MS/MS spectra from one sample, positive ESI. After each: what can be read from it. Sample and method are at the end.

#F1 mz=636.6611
big peaks [over 40%]: 636.6617 [C42H86NO2+ (precursor)]
mid-size peaks [10 to 40%]: 268.2992 [C18H38N+]	368.3875 [C24H50NO+]	618.6536 [C42H84NO+]
small peaks [up to 10%]: 286.3101 [C18H40NO+]	634.6166
Annotation: Tentatively N-[(2S,3R)-3-hydroxyoctadecan-2-yl]tetracosanamide, CCCCCCCCCCCCCCCCCCCCCCCC(=O)NC(C)C(O)CCCCCCCCCCCCCCC or a related isomer (C42H85NO2, [M+H]+). (p = 0.53). It comes off at 9.4 min.
Possible structures for C42H85NO2 [M+H]+ (probability): N-[(2S,3R)-3-hydroxyoctadecan-2-yl]tetracosanamide, CCCCCCCCCCCCCCCCCCCCCCCC(=O)NC(C)C(O)CCCCCCCCCCCCCCC (0.53); N-(1-hydroxyoctadecan-2-yl)tetracosanamide, CCCCCCCCCCCCCCCCCCCCCCCC(=O)NC(CO)CCCCCCCCCCCCCCCC (0.05); not listed (0.42)

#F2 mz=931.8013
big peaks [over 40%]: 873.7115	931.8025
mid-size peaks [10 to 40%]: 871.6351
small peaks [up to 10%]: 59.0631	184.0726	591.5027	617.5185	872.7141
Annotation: Ion formula C57H107N2O7+; adduct and structure open. This ion alone may not settle the call. It comes off at 9.6 min.

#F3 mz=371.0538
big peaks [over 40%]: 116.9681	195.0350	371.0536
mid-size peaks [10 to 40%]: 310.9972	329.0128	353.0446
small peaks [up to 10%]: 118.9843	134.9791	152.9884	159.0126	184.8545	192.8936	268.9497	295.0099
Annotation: Likely metal adduct ion. (p = 0.78). It comes off at 9.7 min.

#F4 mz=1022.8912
big peaks [over 40%]: 1022.8870 [C62H120NO9+ (precursor)]
mid-size peaks [10 to 40%]: 578.5853 [C38H76NO2+]	596.5962 [C38H78NO3+]	1004.8723
small peaks [up to 10%]: 195.0366	196.0398	264.2688 [C18H34N+]	602.5854 [C40H76NO2+]	603.5875	604.5950	606.6183 [C40H80NO2+]	621.6033	622.6097 [C40H80NO3+]	624.6287 [C40H82NO3+]
Annotation: Tentatively the lipid HexCer 56:2;O3 (C62H119NO9, [M+H]+). (p = 0.53). It comes off at 9.7 min.

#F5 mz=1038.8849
big peaks [over 40%]: 1020.8727 [C62H118NO9+]
mid-size peaks [10 to 40%]: 602.5847 [C40H76NO2+]	620.5958 [C40H78NO3+]	1038.8831 [C62H120NO10+ (precursor)]
small peaks [up to 10%]: 264.2692 [C18H34N+]	574.5549	590.5853	604.6015	844.6757
Annotation: Ion C62H120NO10+, likely [M+H]+ of C62H119NO10; structure open. Likely class: Sphingolipids. (p = 0.98). It comes off at 9.7 min.
Possible structures for C62H119NO10 [M+H]+ (probability): CCCCCCCCCCCCCC=CC(O)C(COC1OC(CO)C(O)C(O)C1OC(=O)CCCCCCCCCCCCCCC)NC(=O)C(O)CCCCCCCCCCCCCCCCCCCC (0.30); CCCCCCCCCCCC=CC(O)C(COC1OC(CO)C(O)C(O)C1OC(=O)CCCCCCCCCCCCCCC)NC(=O)C(O)CCCCCCCCCCCCCCCCCCCCCC (0.06); not listed (0.64)

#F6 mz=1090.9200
big peaks [over 40%]: 1072.9060 [C66H122NO9+]	1090.9113 [C66H124NO10+ (precursor)]
mid-size peaks [10 to 40%]: 628.6002 [C42H78NO2+]	646.6094 [C42H80NO3+]
small peaks [up to 10%]: 264.2682	427.3035	630.6146
Annotation: Tentatively CCCCCCC=CCCCCCCCCCC(=O)OC1C(OCC(NC(=O)C(O)CCCCCCCCCCCCCCC=CCCCCCCCC)C(O)C=CCCCCCCCCCCC)OC(CO)C(O)C1O or a related isomer (C66H123NO10, [M+H]+). Likely class: Sphingolipids. (p = 0.53). It comes off at 9.8 min.
Possible structures for C66H123NO10 [M+H]+ (probability): CCCCCCC=CCCCCCCCCCC(=O)OC1C(OCC(NC(=O)C(O)CCCCCCCCCCCCC=CCCCCCCCC)C(O)C=CCCCCCCCCCCCCC)OC(CO)C(O)C1O (0.30); CCCCCCC=CCCCCCCCCCC(=O)OC1C(OCC(NC(=O)C(O)CCCCCCCCCCCCCCC=CCCCCCCCC)C(O)C=CCCCCCCCCCCC)OC(CO)C(O)C1O (0.05); not listed (0.65)

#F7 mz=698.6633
big peaks [over 40%]: 663.6234 [C43H83O4+]
mid-size peaks [10 to 40%]: 341.3045 [C21H41O3+]	397.3667 [C25H49O3+]
small peaks [up to 10%]: 681.6349	698.6641 [C43H88NO5+ (precursor)]
Annotation: Tentative composition C43H88NO5+. It comes off at 9.6 min.

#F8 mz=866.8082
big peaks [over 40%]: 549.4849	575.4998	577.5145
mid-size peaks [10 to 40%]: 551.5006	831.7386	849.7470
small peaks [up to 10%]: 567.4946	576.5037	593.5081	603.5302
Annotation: Tentative composition C54H108NO6+. Some main peaks are unassigned, so the spectrum may be mixed. It comes off at 9.4 min.

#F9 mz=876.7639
big peaks [over 40%]: 575.5030 [C37H67O4+]	577.4816 [C36H65O5+]	603.4971 [C38H67O5+]	605.5096 [C38H69O5+]	691.6478
mid-size peaks [10 to 40%]: 184.0733	186.0778	576.5029 [C36H66NO4+]	579.4958 [C36H67O5+]	589.5065	591.4957 [C37H67O5+]	690.6479	859.7362 [C54H99O7+]	872.7070
Annotation: Tentative composition C54H102NO7+. Likely class: Glycerolipids. (p = 0.63). It comes off at 9.4 min.

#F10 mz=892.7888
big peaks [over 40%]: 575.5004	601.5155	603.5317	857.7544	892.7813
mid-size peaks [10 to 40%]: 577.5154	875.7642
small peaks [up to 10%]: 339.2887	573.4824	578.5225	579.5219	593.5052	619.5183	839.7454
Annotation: Mass differences fit NH3 to 875.7642, H2O + NH3 to 857.7544. It comes off at 9.4 min.

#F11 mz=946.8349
big peaks [over 40%]: 946.8351 [C59H112NO7+ (precursor)]
mid-size peaks [10 to 40%]: 888.7263	911.8014 [C59H107O6+]
small peaks [up to 10%]: 100.1134	184.0732	339.2905 [C21H39O3+]	491.3666	601.5160 [C39H69O4+]	603.5305 [C39H71O4+]	629.5506 [C41H73O4+]	631.5647 [C41H75O4+]	647.5594 [C41H75O5+]	873.6950	929.8147 [C59H109O7+]
Annotation: Tentative composition C59H112NO7+. It comes off at 9.6 min.

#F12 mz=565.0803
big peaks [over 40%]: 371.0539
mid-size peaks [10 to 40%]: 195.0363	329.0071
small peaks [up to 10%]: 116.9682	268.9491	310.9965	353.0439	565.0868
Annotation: Ranked ion formulas (unconfirmed): C27H22N2O8PS+, score 0.13. It comes off at 9.6 min.

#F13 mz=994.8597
big peaks [over 40%]: 195.0357	976.8468 [C60H114NO8+]
mid-size peaks [10 to 40%]: 196.0388	576.5666 [C38H74NO2+]	994.8529 [C60H116NO9+ (precursor)]
small peaks [up to 10%]: 116.9676	264.2673 [C18H34N+]	548.5380 [C36H70NO2+]	558.5558	594.5801
Annotation: Ion C60H116NO9+, likely [M+H]+ of C60H115NO9; structure open. (p = 0.87). It comes off at 9.7 min.
Possible structures for C60H115NO9 [M+H]+ (probability): CCCCCCCCCCCCCC=CC(O)C(COC1OC(CO)C(O)C(O)C1OC(=O)CCCCCCCCCCCCCCC)NC(=O)CCCCCCCCCCCCCCCCCCC (in silico) (0.17); CCCCCCCCCCCCCC=CC(O)C(COC1OC(COC(=O)CCCCCCCCCCCCCCC)C(O)C(O)C1O)NC(=O)CCCCCCCCCCCCCCCCCCC (in silico) (0.04); not listed (0.79)

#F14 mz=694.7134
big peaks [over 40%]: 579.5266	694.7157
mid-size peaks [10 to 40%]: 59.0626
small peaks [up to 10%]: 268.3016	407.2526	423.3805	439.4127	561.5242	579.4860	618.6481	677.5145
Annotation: Likely inorganic or metal-containing ion. (p = 0.80). It comes off at 9.4 min.

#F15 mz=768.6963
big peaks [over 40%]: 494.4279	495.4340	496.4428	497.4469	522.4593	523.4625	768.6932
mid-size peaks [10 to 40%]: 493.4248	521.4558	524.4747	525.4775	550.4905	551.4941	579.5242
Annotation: Ion formula C47H92NO6+; adduct and structure open. What was isolated is the M+2 isotope of that ion. It comes off at 9.8 min.

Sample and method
Organism: Mus musculus
Genotype: wild type
Treatment: control diet
Method: QTOF positive mode
Strain: BTBR
Time: 36 weeks of age
Material: sciatic nerve
Dataset: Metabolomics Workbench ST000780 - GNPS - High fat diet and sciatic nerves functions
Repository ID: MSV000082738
